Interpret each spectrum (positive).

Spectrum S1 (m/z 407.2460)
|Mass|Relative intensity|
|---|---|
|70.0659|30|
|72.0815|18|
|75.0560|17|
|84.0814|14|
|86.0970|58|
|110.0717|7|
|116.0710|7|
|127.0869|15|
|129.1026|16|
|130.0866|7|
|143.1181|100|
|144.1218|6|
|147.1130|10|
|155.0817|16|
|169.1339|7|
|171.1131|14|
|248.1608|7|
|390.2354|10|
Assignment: Fragments with one fitting formula: 147.1130 C6H15N2O2+, 116.0710 C5H10NO2+, 110.0717 C5H8N3+, 86.0970 C5H12N+, 84.0814 C5H10N+, 75.0560 C2H7N2O+, 72.0815 C4H10N+, 70.0659 C4H8N+. Commonly read as 86.0970 (leucine or isoleucine immonium), 70.0659 (proline immonium), though other structures fit. Retention time: 469 s.

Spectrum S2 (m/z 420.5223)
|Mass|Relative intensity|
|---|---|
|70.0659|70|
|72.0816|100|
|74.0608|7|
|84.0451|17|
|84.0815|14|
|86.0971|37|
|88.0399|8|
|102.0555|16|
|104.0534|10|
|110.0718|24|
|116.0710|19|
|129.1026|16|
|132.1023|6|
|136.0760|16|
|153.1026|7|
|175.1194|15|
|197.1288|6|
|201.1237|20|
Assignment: Fragments with one fitting formula: 116.0710 C5H10NO2+, 110.0718 C5H8N3+, 102.0555 C4H8NO2+, 88.0399 C3H6NO2+, 86.0971 C5H12N+, 84.0815 C5H10N+, 84.0451 C4H6NO+, 74.0608 C3H8NO+, 72.0816 C4H10N+, 70.0659 C4H8N+. Commonly read as 110.0718 (histidine immonium), 86.0971 (leucine or isoleucine immonium), 84.0451 (glutamate or glutamine fragment), though other structures fit. Retention time: 462 s.

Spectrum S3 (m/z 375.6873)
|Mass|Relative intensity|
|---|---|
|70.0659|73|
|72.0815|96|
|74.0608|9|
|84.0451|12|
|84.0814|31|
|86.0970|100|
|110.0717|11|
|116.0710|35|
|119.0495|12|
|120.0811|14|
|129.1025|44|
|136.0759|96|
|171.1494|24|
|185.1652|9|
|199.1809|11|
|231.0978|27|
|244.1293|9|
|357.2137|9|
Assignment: Fragments with one fitting formula: 120.0811 C8H10N+, 116.0710 C5H10NO2+, 110.0717 C5H8N3+, 86.0970 C5H12N+, 84.0814 C5H10N+, 84.0451 C4H6NO+, 74.0608 C3H8NO+, 72.0815 C4H10N+, 70.0659 C4H8N+. Commonly read as 86.0970 (leucine or isoleucine immonium), 84.0814 (lysine or pipecolate immonium), 70.0659 (proline immonium), though other structures fit. Retention time: 479 s.

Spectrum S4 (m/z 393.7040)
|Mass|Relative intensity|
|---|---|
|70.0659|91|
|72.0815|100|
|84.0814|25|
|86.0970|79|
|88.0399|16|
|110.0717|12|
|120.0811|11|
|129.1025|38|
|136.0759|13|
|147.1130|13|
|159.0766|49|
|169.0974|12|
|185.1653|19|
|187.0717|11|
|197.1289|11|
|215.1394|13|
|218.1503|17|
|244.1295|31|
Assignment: Fragments with one fitting formula: 159.0766 C6H11N2O3+, 147.1130 C6H15N2O2+, 120.0811 C8H10N+, 110.0717 C5H8N3+, 88.0399 C3H6NO2+, 86.0970 C5H12N+, 84.0814 C5H10N+, 72.0815 C4H10N+, 70.0659 C4H8N+. Commonly read as 86.0970 (leucine or isoleucine immonium), 84.0814 (lysine or pipecolate immonium), 70.0659 (proline immonium), though other structures fit. Retention time: 468 s.

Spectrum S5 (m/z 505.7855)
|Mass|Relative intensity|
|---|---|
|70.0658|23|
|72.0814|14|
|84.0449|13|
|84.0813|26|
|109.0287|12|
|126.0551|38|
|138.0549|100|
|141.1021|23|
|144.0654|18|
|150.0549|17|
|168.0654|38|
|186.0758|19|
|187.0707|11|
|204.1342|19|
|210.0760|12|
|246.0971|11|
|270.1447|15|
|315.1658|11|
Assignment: Fragments with one fitting formula: 144.0654 C6H10NO3+, 84.0813 C5H10N+, 84.0449 C4H6NO+, 72.0814 C4H10N+, 70.0658 C4H8N+. Commonly read as 84.0813 (lysine or pipecolate immonium), 70.0658 (proline immonium), though other structures fit. Retention time: 461 s.

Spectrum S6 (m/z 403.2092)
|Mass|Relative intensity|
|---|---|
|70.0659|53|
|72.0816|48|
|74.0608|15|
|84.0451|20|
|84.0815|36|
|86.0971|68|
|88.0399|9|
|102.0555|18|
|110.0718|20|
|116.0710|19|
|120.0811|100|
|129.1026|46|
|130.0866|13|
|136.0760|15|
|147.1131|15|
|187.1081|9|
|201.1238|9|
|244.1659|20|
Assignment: Fragments with one fitting formula: 147.1131 C6H15N2O2+, 120.0811 C8H10N+, 116.0710 C5H10NO2+, 110.0718 C5H8N3+, 102.0555 C4H8NO2+, 88.0399 C3H6NO2+, 86.0971 C5H12N+, 84.0815 C5H10N+, 84.0451 C4H6NO+, 74.0608 C3H8NO+, 72.0816 C4H10N+, 70.0659 C4H8N+. Commonly read as 120.0811 (phenylalanine immonium), 110.0718 (histidine immonium), 86.0971 (leucine or isoleucine immonium), though other structures fit. Ranked ion formulas (unconfirmed): C19H27N6O4+, score 0.17. Retention time: 471 s.

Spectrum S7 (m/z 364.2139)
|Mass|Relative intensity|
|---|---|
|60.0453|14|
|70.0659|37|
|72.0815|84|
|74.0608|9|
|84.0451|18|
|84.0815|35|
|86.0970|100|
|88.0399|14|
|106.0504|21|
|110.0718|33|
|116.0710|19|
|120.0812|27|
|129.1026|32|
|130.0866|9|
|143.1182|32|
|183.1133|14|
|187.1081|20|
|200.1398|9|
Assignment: Fragments with one fitting formula: 120.0812 C8H10N+, 116.0710 C5H10NO2+, 110.0718 C5H8N3+, 106.0504 C3H8NO3+, 88.0399 C3H6NO2+, 86.0970 C5H12N+, 84.0815 C5H10N+, 84.0451 C4H6NO+, 74.0608 C3H8NO+, 72.0815 C4H10N+, 70.0659 C4H8N+, 60.0453 C2H6NO+. Commonly read as 120.0812 (phenylalanine immonium), 110.0718 (histidine immonium), 86.0970 (leucine or isoleucine immonium), though other structures fit. Retention time: 481 s.

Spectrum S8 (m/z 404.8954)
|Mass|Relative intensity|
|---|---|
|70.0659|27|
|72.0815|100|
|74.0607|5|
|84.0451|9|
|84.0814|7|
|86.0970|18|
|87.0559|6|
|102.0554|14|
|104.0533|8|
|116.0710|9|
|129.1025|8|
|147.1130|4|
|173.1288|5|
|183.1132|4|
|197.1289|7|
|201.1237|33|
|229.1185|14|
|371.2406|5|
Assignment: Fragments with one fitting formula: 116.0710 C5H10NO2+, 102.0554 C4H8NO2+, 87.0559 C3H7N2O+, 86.0970 C5H12N+, 84.0814 C5H10N+, 84.0451 C4H6NO+, 72.0815 C4H10N+, 70.0659 C4H8N+. Commonly read as 86.0970 (leucine or isoleucine immonium), 70.0659 (proline immonium), though other structures fit. Retention time: 460 s.

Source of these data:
Source: Mus musculus
Acquired on: Q-Exactive
Study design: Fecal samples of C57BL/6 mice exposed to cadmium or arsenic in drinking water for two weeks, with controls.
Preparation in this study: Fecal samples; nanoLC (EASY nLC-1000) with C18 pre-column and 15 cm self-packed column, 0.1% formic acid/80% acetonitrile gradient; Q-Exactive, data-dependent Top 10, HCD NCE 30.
Material: feces
Medium: drinking water
Time: 2 weeks exposure
Method: nanoLC Q-Exactive positive DDA
Strain: C57BL/6
Project: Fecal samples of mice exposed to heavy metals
